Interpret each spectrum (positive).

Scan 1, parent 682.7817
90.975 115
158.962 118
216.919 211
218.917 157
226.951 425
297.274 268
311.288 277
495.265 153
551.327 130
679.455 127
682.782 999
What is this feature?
Likely inorganic or metal-containing ion. This scan alone may not settle the call. Confidence 0.78. RT 606 s.

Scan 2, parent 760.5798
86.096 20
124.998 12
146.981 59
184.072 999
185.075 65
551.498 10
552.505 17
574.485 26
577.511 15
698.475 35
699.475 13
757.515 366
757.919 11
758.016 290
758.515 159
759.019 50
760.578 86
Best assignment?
Best ion formula, uncertain: C42H81NO8P+. What was isolated is the M+2 isotope of that ion. RT 564 s.

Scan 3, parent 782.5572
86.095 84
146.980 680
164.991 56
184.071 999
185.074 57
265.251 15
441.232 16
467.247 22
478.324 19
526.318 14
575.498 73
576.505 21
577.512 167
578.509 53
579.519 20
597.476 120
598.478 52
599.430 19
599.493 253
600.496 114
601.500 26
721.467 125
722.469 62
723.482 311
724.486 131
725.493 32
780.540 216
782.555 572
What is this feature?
Best ion formula, uncertain: C42H80NNaO8P+. What was isolated is the M+2 isotope of that ion. Confidence 0.57. RT 579 s.

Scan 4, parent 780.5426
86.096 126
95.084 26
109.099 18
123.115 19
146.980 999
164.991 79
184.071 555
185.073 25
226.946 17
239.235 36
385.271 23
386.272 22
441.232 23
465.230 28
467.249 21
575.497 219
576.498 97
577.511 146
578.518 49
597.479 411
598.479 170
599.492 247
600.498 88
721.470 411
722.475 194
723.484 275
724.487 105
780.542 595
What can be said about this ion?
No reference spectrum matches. No formula scored well. Mass differences fit C3H9N to 721.470. Small ions: 86.096 C5H12N+. RT 589 s.

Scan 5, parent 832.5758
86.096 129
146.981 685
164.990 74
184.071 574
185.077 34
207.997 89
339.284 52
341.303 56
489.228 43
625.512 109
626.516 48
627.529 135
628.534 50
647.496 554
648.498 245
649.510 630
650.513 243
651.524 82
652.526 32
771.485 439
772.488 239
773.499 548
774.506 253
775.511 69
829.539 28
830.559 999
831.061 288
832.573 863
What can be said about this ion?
Best ion formula, uncertain: C46H82NNaO8P+. What was isolated is the M+2 isotope of that ion. Confidence 0.58. RT 565 s.

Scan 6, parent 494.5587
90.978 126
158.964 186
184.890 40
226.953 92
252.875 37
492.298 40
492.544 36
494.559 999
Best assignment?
Likely inorganic or metal-containing ion. This scan alone may not settle the call. Confidence 0.78. RT 622 s.

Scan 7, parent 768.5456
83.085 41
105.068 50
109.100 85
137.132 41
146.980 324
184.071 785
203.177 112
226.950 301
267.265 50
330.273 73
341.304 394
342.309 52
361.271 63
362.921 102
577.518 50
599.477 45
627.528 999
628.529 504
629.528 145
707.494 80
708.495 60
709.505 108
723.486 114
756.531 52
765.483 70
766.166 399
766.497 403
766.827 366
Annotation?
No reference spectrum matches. No formula scored well. Mass differences fit C2H7N to 723.486, C2H8NO4P to 627.528. RT 575 s.

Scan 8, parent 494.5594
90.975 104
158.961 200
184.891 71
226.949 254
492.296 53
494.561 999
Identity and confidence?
Likely inorganic or metal-containing ion. Confidence 0.80. RT 617 s.

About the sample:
Sample origin: Mus musculus
Instrument: impact
Preparation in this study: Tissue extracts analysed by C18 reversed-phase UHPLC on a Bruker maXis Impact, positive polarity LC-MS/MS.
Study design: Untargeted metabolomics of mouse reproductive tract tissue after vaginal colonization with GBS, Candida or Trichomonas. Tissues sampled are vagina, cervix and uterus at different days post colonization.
Treatment: Candida colonization
Method: C18 RP-UHPLC positive maXis Impact
Material: vagina
Keywords: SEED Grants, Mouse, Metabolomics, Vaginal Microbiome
